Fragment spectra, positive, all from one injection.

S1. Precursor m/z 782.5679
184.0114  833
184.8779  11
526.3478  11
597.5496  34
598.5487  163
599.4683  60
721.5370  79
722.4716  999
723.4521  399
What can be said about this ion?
Tentative composition C44H81NO8P+. Some main peaks are unassigned, so the spectrum may be mixed. Eluted at 1164 s.

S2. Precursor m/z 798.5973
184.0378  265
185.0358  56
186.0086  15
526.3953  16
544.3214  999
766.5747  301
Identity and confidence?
Tentative composition C45H85NO8P+. This scan alone may not settle the call. Eluted at 1168 s.

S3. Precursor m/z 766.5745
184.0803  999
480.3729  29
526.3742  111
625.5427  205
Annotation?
Tentative composition C44H81NO7P+. This scan alone may not settle the call. Eluted at 1184 s.

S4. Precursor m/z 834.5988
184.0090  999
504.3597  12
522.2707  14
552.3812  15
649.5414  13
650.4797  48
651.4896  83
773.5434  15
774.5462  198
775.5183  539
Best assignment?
The ion is C48H85NO8P+. This scan alone may not settle the call. Eluted at 1190 s.

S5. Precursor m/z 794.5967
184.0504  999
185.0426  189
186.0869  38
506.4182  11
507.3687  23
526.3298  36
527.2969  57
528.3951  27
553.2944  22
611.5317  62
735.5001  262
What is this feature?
Tentatively the lipid PC 38:4 (C46H84NO8P, [M+H-H2O]+). The selected precursor is its M+2 isotope peak. Confidence 0.58. Eluted at 1197 s.

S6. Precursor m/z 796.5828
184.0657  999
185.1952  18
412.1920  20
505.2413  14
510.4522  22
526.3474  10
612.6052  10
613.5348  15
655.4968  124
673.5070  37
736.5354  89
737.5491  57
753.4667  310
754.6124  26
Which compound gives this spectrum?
Tentative composition C45H83NO8P+. This scan alone may not settle the call. Eluted at 1198 s.

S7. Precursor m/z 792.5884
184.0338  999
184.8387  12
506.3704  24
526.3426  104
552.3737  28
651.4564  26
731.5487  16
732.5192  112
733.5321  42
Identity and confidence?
Tentative composition C46H83NO7P+. This scan alone may not settle the call. Some main peaks are unassigned, so the spectrum may be mixed. Eluted at 1200 s.

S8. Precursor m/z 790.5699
95.0853  11
146.9818  618 (C2H5NaO4P+)
184.0732  39
203.1797  12
269.2269  10
401.2431  18
585.5236  282
607.5060  802
731.4978  999 (C41H73NaO7P+ (loss of C3H9N))
790.5730  58 (C44H82NNaO7P+ precursor)
What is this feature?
Ion C44H82NNaO7P+, likely [M+Na]+ of C44H82NO7P; structure open. Class: Glycerophospholipids. Confidence 0.75. Eluted at 1208 s.

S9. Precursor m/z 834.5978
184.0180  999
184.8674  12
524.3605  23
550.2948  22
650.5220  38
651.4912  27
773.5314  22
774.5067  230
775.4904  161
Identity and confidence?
Tentative composition C48H85NO8P+. This scan alone may not settle the call. Some main peaks are unassigned, so the spectrum may be mixed. Eluted at 1215 s.

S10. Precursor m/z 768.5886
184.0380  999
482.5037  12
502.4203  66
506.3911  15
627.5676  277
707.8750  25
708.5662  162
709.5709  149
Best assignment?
Tentative composition C44H83NO7P+. This scan alone may not settle the call. Eluted at 1223 s.

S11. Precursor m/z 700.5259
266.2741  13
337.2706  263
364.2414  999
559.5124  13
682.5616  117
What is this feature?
The ion is C39H75NO7P+. This scan alone may not settle the call. Eluted at 1235 s.

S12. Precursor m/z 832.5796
146.9818  392 (C2H5NaO4P+)
203.1794  15
341.3050  71 (C21H41O3+)
469.2689  16
489.2371  50 (C25H39NaO6P+)
506.3609  10
627.5353  152 (C41H71O4+)
649.5162  999
773.5093  164 (C43H75NaO8P+ (loss of C3H9N))
832.5830  43 (C46H84NNaO8P+ precursor)
Which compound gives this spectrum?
Tentatively the lipid PC 38:4 (C46H84NO8P, [M+Na]+). Confidence 0.50. Eluted at 1246 s.

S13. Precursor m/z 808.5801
146.9818  622 (C2H5NaO4P+)
152.0993  20
167.0601  18
204.0609  17
209.0292  18
224.1384  16
250.7317  17
254.9609  16
281.2899  16
393.6766  15
438.6794  19
465.2396  25
491.9223  17
562.8741  17
603.5351  371 (C39H71O4+)
625.5171  999
721.8110  21
749.5104  696 (C41H75NaO8P+ (loss of C3H9N))
773.6736  17
808.5833  472 (C44H84NNaO8P+ precursor)
What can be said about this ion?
Tentative composition C44H84NNaO8P+. Class: Glycerophospholipids. Confidence 0.64. Eluted at 1258 s.

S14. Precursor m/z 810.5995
184.0278  470 (C8H9O3P+•)
185.0188  17
524.4449  10
604.5373  11
625.5017  29
626.5132  189
627.5322  83 (C41H71O4+)
749.5710  107 (C44H80NO6P+•)
750.5399  999 (C43H77NO7P+ (loss of C3H8O))
751.5176  478
791.6712  19
792.7405  16
Identity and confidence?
Probably PC 38:4, C46H84NO8P, as [M+H]+. Confidence 0.78. Eluted at 1262 s.

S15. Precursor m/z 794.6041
184.0375  999 (C4H11NO5P+)
480.3436  29
554.3604  136 (C30H53NO6P+)
653.5343  562
750.5438  13
Identity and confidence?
Tentatively the lipid PC 38:3 (C46H86NO8P, [M+H-H2O]+). This scan alone may not settle the call. Confidence 0.67. Eluted at 1269 s.

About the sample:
Instrument: LTQ Velos ETD
Sample: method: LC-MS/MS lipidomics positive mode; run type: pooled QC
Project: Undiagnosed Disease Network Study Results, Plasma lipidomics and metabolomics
